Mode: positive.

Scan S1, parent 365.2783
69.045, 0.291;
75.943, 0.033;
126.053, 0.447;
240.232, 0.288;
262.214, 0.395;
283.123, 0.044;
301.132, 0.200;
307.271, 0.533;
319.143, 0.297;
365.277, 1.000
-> Likely Lauramidopropyl betaine, CCCCCCCCCCCC(=O)NCCC[N+](C)(C)CC(=O)[O-] or a close isomer (C19H38N2O3, [M+Na]+). Likely class: Carboxylic acids and derivatives. (p = 0.89). RT 4.9 min.
Annotated peaks: m/z 69.045 C3H5N2+ | m/z 126.053 C4H9NNaO2+ | m/z 240.232 C15H30NO+ loss of C4H8NNaO2 | m/z 262.214 C15H29NNaO+ loss of C4H9NO2 | m/z 307.271 C17H36N2NaO+ loss of C2H2O2 | m/z 365.277 C19H38N2NaO3+ (precursor)
Candidates for C19H38N2O3 [M+Na]+, with the chance of each: Lauramidopropyl betaine, CCCCCCCCCCCC(=O)NCCC[N+](C)(C)CC(=O)[O-] 89% | not listed 11%

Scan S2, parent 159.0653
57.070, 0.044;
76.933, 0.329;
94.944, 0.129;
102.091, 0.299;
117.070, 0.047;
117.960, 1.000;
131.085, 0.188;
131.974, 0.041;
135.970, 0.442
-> Reads as inorganic or metal-containing ion. A better scan would help confirm this. (p = 0.78). RT 4.9 min.

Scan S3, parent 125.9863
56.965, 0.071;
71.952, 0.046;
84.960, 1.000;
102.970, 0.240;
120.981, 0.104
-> Reads as calcium adduct ion (CaC3H4NO2+). (p = 0.65). RT 5.0 min.

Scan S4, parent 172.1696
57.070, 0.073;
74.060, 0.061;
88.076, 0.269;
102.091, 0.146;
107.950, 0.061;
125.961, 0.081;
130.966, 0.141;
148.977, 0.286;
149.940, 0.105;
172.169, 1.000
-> C10H22NO+; most likely C10H21NO as [M+H]+. No structure assigned. RT 5.1 min.

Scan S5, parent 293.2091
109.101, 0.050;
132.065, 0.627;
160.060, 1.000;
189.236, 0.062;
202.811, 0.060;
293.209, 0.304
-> Formula: undetermined. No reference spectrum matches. RT 5.1 min.

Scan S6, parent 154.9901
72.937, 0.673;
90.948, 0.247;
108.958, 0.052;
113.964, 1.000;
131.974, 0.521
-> Reads as inorganic or metal-containing ion. (p = 0.80). RT 5.1 min.

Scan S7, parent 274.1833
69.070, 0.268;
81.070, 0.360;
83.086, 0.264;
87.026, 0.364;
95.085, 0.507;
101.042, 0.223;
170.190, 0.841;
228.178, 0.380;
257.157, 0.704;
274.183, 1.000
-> Tentatively 2-decyl-1,3-thiazolidine-4-carboxylic acid, CCCCCCCCCCC1NC(C(=O)O)CS1 or a related isomer (C14H27NO2S, [M+H]+). Likely class: Carboxylic acids and derivatives. (p = 0.60). RT 5.2 min.
Annotated peaks: m/z 69.070 C5H9+ | m/z 81.070 C6H9+ loss of C8H19NO2S | m/z 83.086 C6H11+ loss of C8H17NO2S | m/z 87.026 C4H7S+ loss of C10H21NO2 | m/z 95.085 C7H11+ loss of C7H17NO2S | m/z 101.042 C5H9S+ loss of C9H19NO2 | m/z 170.190 C11H24N+ loss of C3H4O2S | m/z 228.178 C13H26NS+ loss of CH2O2 | m/z 257.157 C14H25O2S+ loss of NH3 | m/z 274.183 C14H28NO2S+ (precursor)
Candidates for C14H27NO2S [M+H]+, with the chance of each: 2-decyl-1,3-thiazolidine-4-carboxylic acid, CCCCCCCCCCC1NC(C(=O)O)CS1 60% | not listed 40%

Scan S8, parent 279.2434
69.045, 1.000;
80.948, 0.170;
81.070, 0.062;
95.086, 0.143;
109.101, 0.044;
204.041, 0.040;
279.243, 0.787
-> Formula candidates: C17H31N2O+, score 0.58. If right, neutral C17H30N2O, [M+H]+. Under C17H31N2O+: fragments: 109.101 C8H13+, 95.086 C7H11+, 81.070 C6H9+, 69.045 C3H5N2+. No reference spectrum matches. RT 5.2 min.

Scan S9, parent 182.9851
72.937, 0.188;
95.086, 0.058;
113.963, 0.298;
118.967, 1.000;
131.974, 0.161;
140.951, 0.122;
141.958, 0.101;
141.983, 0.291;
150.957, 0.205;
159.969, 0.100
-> Reads as inorganic or metal-containing ion. (p = 0.80). RT 5.2 min.

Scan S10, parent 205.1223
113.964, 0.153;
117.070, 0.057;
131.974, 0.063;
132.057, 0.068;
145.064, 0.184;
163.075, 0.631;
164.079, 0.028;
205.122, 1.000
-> Tentative composition C13H17O2+. (p = 0.59). RT 5.2 min.
Annotated peaks: m/z 117.070 C9H9+ loss of C4H8O2 | m/z 132.057 C9H8O+• | m/z 145.064 C10H9O+ loss of C3H8O | m/z 163.075 C10H11O2+ loss of C3H6 | m/z 205.122 C13H17O2+ (precursor)

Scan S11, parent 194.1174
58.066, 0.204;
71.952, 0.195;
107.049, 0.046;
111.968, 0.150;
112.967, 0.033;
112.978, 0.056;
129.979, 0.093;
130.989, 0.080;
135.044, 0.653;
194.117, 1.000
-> C11H16NO2+; most likely C11H16NO2 as [M]+. No structure assigned. (p = 0.81). RT 5.2 min.
Annotated peaks: m/z 58.066 C3H8N+ loss of C8H8O2 | m/z 107.049 C7H7O+ loss of C4H9NO | m/z 135.044 C8H7O2+ loss of C3H9N | m/z 194.117 C11H16NO2+ (precursor)
Candidates for C11H16NO2 [M]+, with the chance of each: (4-carboxyphenyl)methyl-trimethylazanium, C[N+](C)(C)Cc1ccc(C(=O)O)cc1 48% | (3-carboxyphenyl)methyl-trimethylazanium, C[N+](C)(C)Cc1cccc(C(=O)O)c1 3% | not listed 49%

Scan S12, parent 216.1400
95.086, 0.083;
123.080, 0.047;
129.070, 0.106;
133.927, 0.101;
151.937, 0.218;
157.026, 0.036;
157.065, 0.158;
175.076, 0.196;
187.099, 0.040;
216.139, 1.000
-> Neutral losses: C3H9N to 157.065. Small ions: 123.080 C8H11O+, 95.086 C7H11+. Formula: undetermined. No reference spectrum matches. RT 5.2 min.

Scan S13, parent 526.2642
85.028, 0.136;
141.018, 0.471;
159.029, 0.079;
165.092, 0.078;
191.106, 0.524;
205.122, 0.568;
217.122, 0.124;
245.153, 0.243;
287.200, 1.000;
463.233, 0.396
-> C26H40NO10+; most likely C26H36O10 as [M+NH4]+. No structure assigned. Likely class: Prenol lipids. (p = 0.88). RT 5.2 min.
Annotated peaks: m/z 85.028 C4H5O2+ | m/z 141.018 C6H5O4+ | m/z 159.029 C6H7O5+ | m/z 165.092 C10H13O2+ | m/z 191.106 C12H15O2+ | m/z 205.122 C13H17O2+ | m/z 217.122 C14H17O2+ | m/z 245.153 C16H21O2+ | m/z 287.200 C19H27O2+ | m/z 463.233 C25H35O8+ loss of CH5NO2

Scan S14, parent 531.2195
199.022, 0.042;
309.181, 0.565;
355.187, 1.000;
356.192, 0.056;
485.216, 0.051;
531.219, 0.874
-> C26H36NaO10+; most likely C26H36O10 as [M+Na]+. No structure assigned. (p = 0.89). RT 5.2 min.
Annotated peaks: m/z 199.022 C6H8NaO6+ | m/z 309.181 C19H26NaO2+ | m/z 355.187 C20H28NaO4+ loss of C6H8O6 | m/z 531.219 C26H36NaO10+ (precursor)

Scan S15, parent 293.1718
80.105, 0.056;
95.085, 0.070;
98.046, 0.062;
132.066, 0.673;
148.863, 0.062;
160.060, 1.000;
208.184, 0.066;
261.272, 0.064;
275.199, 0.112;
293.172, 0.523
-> Small ions: 132.066 C5H10NO3+, 95.085 C7H11+. Formula: undetermined. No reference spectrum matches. RT 5.3 min.

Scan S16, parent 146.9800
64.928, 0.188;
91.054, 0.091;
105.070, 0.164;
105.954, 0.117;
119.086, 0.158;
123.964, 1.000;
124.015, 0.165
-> Reads as inorganic or metal-containing ion. A better scan would help confirm this. (p = 0.71). RT 5.3 min.

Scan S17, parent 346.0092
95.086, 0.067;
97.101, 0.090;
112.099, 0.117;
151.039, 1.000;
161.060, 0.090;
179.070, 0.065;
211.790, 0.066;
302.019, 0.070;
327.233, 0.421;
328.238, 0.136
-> Small ions: 97.101 C7H13+, 95.086 C7H11+. Formula: undetermined. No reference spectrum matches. RT 5.3 min.

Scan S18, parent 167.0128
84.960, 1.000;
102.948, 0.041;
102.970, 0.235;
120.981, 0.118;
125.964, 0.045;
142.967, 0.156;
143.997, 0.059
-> Reads as inorganic or metal-containing ion. (p = 0.80). RT 5.3 min.

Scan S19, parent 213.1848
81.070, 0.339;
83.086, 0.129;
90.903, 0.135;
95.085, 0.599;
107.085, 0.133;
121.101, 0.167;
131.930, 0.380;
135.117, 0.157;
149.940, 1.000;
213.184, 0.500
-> C13H25O2+; most likely C13H24O2 as [M+H]+. No structure assigned. RT 5.3 min.

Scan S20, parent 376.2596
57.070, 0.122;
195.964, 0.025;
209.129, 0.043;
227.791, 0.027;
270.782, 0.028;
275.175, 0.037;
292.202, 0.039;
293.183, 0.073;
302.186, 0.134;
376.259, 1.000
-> [M+H]+ of C21H33N3O3, probably CC(C)(C)C(=O)Nc1cc(NC(=O)C(C)(C)C)cc(NC(=O)C(C)(C)C)c1. (p = 0.72). RT 5.4 min.
Annotated peaks: m/z 57.070 C4H9+ (piece *C(C)(C)C) | m/z 209.129 C11H17N2O2+ loss of C10H17NO | m/z 275.175 C16H23N2O2+ (piece *c1cc(NC(=O)C(C)(C)C)cc(NC(=O)C(C)(C)C)c1) | m/z 292.202 C16H26N3O2+ (piece *Nc1cc(NC(=O)C(C)(C)C)cc(NC(=O)C(C)(C)C)c1) | m/z 302.186 C17H24N3O2+ loss of C4H10O | m/z 376.259 C21H34N3O3+ (precursor)
Candidates for C21H33N3O3 [M+H]+, with the chance of each: CC(C)(C)C(=O)Nc1cc(NC(=O)C(C)(C)C)cc(NC(=O)C(C)(C)C)c1 72% | not listed 28%

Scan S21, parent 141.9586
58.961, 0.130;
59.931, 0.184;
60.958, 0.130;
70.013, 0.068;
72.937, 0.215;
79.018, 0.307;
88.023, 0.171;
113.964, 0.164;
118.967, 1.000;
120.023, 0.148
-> Reads as inorganic or metal-containing ion. (p = 0.80). RT 5.4 min.

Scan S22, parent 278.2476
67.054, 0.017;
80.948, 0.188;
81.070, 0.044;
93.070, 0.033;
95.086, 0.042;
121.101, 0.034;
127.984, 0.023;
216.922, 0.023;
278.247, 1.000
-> Composition C18H32NO+; not identified further. A better scan would help confirm this. RT 5.4 min.

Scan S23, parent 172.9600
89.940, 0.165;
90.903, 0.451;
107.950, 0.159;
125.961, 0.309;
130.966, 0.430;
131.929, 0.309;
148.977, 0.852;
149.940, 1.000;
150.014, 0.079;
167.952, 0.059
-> Reads as inorganic or metal-containing ion. (p = 0.80). RT 5.4 min.

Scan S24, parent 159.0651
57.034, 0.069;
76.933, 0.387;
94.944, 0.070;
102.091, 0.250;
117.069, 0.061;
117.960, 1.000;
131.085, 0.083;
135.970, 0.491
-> Reads as inorganic or metal-containing ion. A better scan would help confirm this. (p = 0.78). RT 5.4 min.

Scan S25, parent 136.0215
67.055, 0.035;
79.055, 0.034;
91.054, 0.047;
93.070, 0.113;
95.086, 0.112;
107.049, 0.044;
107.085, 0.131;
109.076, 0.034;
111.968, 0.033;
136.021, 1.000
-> Tentative composition C7H6NS+. RT 5.4 min.

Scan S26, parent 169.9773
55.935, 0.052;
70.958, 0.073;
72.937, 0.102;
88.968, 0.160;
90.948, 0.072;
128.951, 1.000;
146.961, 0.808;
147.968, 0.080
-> Reads as inorganic or metal-containing ion. (p = 0.80). RT 5.5 min.

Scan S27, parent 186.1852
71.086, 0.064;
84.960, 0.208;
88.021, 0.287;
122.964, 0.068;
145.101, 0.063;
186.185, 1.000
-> Tentative composition C11H24NO+. RT 5.5 min.

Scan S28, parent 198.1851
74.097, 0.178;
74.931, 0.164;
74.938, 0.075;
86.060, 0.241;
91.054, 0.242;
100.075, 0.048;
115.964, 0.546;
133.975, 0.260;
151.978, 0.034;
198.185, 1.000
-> Tentative composition C12H24NO+. RT 5.5 min.

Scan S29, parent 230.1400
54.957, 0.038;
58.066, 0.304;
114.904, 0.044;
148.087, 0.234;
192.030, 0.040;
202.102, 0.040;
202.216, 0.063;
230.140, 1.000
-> C12H16N5+; most likely C12H15N5 as [M+H]+. No structure assigned. A better scan would help confirm this. (p = 0.83). RT 5.5 min.
Annotated peaks: m/z 58.066 C3H8N+ loss of C9H8N4 | m/z 148.087 C8H10N3+ loss of C4H6N2 | m/z 230.140 C12H16N5+ (precursor)

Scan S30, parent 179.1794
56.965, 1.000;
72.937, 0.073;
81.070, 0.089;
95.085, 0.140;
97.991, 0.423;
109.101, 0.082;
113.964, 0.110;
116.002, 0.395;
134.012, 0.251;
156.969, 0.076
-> Composition C13H23+; not identified further. Much of the strong signal is not assigned to this ion. RT 5.5 min.

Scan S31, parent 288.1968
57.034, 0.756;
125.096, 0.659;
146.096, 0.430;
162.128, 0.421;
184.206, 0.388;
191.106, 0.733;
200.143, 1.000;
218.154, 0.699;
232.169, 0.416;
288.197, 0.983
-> Tentative composition C18H26NO2+. (p = 0.86). RT 5.6 min.
Annotated peaks: m/z 57.034 C3H5O+ | m/z 125.096 C8H13O+ loss of C10H13NO | m/z 146.096 C10H12N+ loss of C8H14O2 | m/z 162.128 C11H16N+ loss of C7H10O2 | m/z 191.106 C12H15O2+ loss of C6H11N | m/z 200.143 C14H18N+ loss of C4H8O2 | m/z 218.154 C14H20NO+ loss of C4H6O | m/z 232.169 C15H22NO+ loss of C3H4O | m/z 288.197 C18H26NO2+ (precursor)

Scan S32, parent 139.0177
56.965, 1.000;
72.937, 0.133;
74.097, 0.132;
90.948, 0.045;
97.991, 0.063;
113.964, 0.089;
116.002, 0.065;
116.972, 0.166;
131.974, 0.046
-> Reads as inorganic or metal-containing ion. (p = 0.80). RT 5.6 min.

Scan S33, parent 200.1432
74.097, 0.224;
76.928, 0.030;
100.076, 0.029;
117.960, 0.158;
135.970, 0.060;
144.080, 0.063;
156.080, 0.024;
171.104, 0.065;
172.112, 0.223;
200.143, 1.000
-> Composition C14H18N+; not identified further. A better scan would help confirm this. (p = 0.91). RT 5.6 min.
Annotated peaks: m/z 74.097 C4H12N+ loss of C10H6 | m/z 144.080 C10H10N+ loss of C4H8 | m/z 156.080 C11H10N+ loss of C3H8 | m/z 171.104 C12H13N+• | m/z 172.112 C12H14N+ loss of C2H4 | m/z 200.143 C14H18N+ (precursor)

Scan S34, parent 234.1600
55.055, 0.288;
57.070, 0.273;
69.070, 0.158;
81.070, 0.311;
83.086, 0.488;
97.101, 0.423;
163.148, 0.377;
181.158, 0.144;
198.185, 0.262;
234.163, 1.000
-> Small ions: 163.148 C12H19+, 97.101 C7H13+, 83.086 C6H11+, 81.070 C6H9+, 69.070 C5H9+, 57.070 C4H9+, 55.055 C4H7+. Formula candidates: C13H20N3O+, score 0.50. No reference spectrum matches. RT 5.7 min.

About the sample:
Sample origin: Homo sapiens
Instrument: Q Exactive
Preparation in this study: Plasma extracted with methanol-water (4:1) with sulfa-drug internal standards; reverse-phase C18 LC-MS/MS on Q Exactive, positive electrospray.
This injection: sampling clock time: 5:20; clinical group: sleep deprivation; method: C18 positive mode Q Exactive; material: blood plasma; time: Visit1; extract: methanol-water (4:1)
Project: ONR Primary - Human-Plasma
MassIVE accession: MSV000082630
